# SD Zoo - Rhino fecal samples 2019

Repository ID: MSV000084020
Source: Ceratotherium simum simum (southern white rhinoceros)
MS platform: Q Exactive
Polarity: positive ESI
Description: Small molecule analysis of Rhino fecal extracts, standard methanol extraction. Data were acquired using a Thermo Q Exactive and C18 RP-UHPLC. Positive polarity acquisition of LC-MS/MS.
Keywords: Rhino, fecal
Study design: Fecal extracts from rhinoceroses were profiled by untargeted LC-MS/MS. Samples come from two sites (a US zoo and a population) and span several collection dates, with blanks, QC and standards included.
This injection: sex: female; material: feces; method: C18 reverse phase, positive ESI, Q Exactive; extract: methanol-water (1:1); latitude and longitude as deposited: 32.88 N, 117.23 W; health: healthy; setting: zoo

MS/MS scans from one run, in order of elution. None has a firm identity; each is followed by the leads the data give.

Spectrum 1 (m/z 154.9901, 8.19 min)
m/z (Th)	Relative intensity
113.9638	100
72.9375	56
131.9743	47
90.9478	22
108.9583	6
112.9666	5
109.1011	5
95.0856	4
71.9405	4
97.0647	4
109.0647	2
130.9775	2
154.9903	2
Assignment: Likely inorganic or metal-containing ion. (p = 0.80)

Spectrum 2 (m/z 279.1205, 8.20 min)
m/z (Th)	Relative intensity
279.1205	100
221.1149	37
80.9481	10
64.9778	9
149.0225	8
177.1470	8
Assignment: Ion formula probably C13H20NaO5+. A better scan would help confirm this. (p = 0.73).
Annotated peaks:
  149.0225: C8H5O3+ loss of C5H15NaO2
  221.1149: C11H18NaO3+ loss of C2H2O2
  279.1205: C13H20NaO5+ precursor

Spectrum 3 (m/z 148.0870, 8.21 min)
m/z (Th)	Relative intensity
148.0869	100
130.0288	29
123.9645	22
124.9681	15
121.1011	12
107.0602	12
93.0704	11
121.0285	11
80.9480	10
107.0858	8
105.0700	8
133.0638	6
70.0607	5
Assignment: Ion formula probably C8H10N3+. A better scan would help confirm this.

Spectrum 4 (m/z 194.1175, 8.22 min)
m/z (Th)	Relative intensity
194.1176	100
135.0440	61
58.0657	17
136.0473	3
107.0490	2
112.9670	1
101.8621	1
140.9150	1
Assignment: Tentatively (4-carboxyphenyl)methyl-trimethylazanium, C[N+](C)(C)Cc1ccc(C(=O)O)cc1 (C11H16NO2, [M]+). (p = 0.57).
Structure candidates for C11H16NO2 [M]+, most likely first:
  (4-carboxyphenyl)methyl-trimethylazanium, C[N+](C)(C)Cc1ccc(C(=O)O)cc1: 57%
  (3-carboxyphenyl)methyl-trimethylazanium, C[N+](C)(C)Cc1cccc(C(=O)O)c1: 6%
  something else: 37%
Annotated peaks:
  58.0657: C3H8N+ loss of C8H8O2
  135.0440: C8H7O2+ loss of C3H9N
  194.1176: C11H16NO2+ precursor

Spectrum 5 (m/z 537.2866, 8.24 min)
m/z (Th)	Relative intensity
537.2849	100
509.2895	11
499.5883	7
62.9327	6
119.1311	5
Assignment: Ion formula probably C33H37N4O3+. A better scan would help confirm this.

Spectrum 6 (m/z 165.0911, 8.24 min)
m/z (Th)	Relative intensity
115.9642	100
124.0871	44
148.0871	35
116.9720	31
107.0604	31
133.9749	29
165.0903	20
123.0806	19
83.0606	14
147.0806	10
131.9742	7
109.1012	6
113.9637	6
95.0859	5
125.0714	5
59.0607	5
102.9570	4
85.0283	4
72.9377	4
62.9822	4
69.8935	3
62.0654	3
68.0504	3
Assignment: Likely formula C10H12O2 ([M+H]+, ion C10H13O2+). Some main peaks are unassigned, so the spectrum may be mixed.

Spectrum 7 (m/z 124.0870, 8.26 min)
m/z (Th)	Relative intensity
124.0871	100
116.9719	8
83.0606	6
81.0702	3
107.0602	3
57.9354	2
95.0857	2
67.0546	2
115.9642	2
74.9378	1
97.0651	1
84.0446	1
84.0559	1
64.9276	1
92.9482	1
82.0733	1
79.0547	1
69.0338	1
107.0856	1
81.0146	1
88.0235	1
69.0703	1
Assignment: Composition C6H10N3+; not identified further.

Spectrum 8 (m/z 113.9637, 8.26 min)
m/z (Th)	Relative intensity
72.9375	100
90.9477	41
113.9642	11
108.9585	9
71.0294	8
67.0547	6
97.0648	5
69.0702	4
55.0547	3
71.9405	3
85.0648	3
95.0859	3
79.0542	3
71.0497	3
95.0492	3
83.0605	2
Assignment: Likely iron adduct ion: FeC2H4NO+. (p = 0.97)

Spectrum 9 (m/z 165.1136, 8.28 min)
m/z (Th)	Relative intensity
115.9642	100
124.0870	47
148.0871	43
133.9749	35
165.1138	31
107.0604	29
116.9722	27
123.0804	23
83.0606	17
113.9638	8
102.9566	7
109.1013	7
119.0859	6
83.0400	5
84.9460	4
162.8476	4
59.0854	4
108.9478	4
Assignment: Ion formula probably C8H13N4+.

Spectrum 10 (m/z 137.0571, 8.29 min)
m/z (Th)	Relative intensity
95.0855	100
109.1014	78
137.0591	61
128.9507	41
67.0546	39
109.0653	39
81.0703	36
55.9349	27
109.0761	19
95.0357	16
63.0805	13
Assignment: Ion formula probably C6H10NaO2+. May be an in-source fragment.

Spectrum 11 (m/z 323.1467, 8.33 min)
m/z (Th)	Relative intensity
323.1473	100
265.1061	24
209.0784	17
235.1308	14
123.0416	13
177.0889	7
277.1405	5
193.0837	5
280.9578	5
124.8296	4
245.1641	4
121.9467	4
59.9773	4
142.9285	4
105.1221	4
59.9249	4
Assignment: Likely formula C15H24O6 ([M+Na]+, ion C15H24NaO6+). (p = 0.93).
Structure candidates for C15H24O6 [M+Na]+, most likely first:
  C=CCOC1C(C2COC(C)(C)O2)OC2OC(C)(C)OC21: 6%
  C=CCC1(O)C(C2COC(C)(C)O2)OC2OC(C)(C)OC21: 6%
  C=CC1(O)C2OC(C)(C)OC2OC1(C)C1COC(C)(C)O1: 3%
  something else: 85%
Annotated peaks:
  123.0416: C5H8NaO2+
  177.0889: C9H14NaO2+ loss of C6H10O4
  193.0837: C9H14NaO3+ loss of C6H10O3
  209.0784: C9H14NaO4+ loss of C6H10O2
  235.1308: C12H20NaO3+ loss of C3H4O3
  277.1405: C14H22NaO4+ loss of CH2O2
  323.1473: C15H24NaO6+ precursor

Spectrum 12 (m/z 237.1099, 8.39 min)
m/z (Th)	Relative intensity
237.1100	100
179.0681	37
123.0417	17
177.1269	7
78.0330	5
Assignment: Ion formula probably C11H18NaO4+. (p = 0.88).
Annotated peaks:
  123.0417: C5H8NaO2+ loss of C6H10O2
  179.0681: C8H12NaO3+ loss of C3H6O
  237.1100: C11H18NaO4+ precursor

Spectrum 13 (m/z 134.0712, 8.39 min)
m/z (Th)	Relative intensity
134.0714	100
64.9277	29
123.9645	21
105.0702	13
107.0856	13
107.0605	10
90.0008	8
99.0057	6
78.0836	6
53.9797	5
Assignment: Composition C7H8N3+; not identified further. A better scan would help confirm this.

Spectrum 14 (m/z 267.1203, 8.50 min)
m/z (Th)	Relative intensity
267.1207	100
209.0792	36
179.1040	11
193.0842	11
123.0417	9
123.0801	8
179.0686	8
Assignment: Likely formula C12H20O5 ([M+Na]+, ion C12H20NaO5+). (p = 0.82).
Annotated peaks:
  123.0417: C5H8NaO2+ loss of C7H12O3
  123.0801: C8H11O+ loss of C4H9NaO4
  179.0686: C8H12NaO3+ loss of C4H8O2
  179.1040: C9H16NaO2+ loss of C3H4O3
  193.0842: C9H14NaO3+ loss of C3H6O2
  209.0792: C9H14NaO4+ loss of C3H6O
  267.1207: C12H20NaO5+ precursor

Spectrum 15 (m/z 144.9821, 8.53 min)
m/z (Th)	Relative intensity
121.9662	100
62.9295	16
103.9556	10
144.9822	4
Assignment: Likely inorganic or metal-containing ion. (p = 0.80)

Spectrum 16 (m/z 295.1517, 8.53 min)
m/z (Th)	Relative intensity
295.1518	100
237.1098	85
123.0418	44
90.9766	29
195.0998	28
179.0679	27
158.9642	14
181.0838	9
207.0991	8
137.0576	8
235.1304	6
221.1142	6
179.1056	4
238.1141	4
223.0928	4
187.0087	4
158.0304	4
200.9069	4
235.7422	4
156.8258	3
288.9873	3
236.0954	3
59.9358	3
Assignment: Ion formula probably C14H24NaO5+. (p = 0.58).
Annotated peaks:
  123.0418: C5H8NaO2+ loss of C9H16O3
  137.0576: C6H10NaO2+ loss of C8H14O3
  179.0679: C8H12NaO3+ loss of C6H12O2
  181.0838: C8H14NaO3+ loss of C6H10O2
  195.0998: C9H16NaO3+ loss of C5H8O2
  207.0991: C10H16NaO3+ loss of C4H8O2
  221.1142: C11H18NaO3+ loss of C3H6O2
  235.1304: C12H20NaO3+ loss of C2H4O2
  237.1098: C11H18NaO4+ loss of C3H6O
  295.1518: C14H24NaO5+ precursor
